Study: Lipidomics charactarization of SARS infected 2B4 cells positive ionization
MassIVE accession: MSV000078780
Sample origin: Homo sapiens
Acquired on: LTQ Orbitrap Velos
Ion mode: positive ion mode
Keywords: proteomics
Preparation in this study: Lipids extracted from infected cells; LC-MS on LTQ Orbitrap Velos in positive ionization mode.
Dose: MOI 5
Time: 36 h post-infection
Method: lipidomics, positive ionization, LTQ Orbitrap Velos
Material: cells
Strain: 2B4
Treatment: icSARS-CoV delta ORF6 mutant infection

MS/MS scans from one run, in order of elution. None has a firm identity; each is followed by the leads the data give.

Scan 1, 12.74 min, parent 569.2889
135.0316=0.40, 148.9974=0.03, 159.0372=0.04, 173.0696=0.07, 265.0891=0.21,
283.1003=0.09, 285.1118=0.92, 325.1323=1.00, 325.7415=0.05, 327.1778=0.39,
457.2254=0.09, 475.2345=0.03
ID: Tentative composition C36H41O6+. A better scan would help confirm this. Some main peaks are unassigned, so the spectrum may be mixed.

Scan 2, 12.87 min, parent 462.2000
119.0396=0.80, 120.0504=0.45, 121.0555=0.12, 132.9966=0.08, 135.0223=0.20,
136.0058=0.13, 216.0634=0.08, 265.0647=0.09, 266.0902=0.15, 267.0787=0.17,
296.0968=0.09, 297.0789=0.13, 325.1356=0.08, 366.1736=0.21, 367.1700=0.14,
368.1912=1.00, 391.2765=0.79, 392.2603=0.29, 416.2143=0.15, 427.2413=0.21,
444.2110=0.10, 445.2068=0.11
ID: Tentative composition C26H28N3O5+. A better scan would help confirm this. Some main peaks are unassigned, so the spectrum may be mixed.

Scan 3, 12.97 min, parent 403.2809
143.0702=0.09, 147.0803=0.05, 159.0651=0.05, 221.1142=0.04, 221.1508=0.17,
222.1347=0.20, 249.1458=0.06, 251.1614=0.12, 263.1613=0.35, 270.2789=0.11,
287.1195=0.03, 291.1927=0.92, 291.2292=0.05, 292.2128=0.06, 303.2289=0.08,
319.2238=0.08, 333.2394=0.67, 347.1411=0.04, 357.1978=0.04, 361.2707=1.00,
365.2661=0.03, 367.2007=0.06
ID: Mass differences fit C2H2O to 361.2707. By mass alone: 143.0702 C7H11O3+.

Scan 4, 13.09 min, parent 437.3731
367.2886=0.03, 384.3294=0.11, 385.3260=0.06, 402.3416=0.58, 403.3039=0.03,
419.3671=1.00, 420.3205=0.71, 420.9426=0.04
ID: Tentative composition C26H49N2O3+. A better scan would help confirm this.

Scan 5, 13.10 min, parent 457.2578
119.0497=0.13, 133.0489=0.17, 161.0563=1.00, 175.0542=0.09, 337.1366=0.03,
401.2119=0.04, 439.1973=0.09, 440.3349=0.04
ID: Tentative composition C27H37O6+. A better scan would help confirm this. Some main peaks are unassigned, so the spectrum may be mixed.

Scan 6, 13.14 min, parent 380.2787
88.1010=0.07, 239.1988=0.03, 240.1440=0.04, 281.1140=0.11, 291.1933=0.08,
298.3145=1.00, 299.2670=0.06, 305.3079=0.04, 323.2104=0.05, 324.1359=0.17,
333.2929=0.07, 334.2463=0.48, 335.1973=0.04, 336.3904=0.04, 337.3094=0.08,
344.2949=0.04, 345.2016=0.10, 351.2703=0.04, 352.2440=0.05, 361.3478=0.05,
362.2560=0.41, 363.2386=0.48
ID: Tentative composition C22H38NO4+. A better scan would help confirm this. Some main peaks are unassigned, so the spectrum may be mixed.

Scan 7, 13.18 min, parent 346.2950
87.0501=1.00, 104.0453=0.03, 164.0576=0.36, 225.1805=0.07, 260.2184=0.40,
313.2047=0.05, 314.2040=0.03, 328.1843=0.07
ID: Tentative composition C19H40NO4+. A better scan would help confirm this. Some main peaks are unassigned, so the spectrum may be mixed.

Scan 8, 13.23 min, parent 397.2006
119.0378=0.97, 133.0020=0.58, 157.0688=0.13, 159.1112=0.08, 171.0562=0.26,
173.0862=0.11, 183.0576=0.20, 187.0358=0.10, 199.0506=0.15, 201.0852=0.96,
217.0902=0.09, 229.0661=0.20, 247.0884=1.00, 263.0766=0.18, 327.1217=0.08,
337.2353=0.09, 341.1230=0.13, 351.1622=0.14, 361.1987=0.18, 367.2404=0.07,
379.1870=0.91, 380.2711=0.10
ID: Tentative composition C24H29O5+. A better scan would help confirm this. Some main peaks are unassigned, so the spectrum may be mixed.
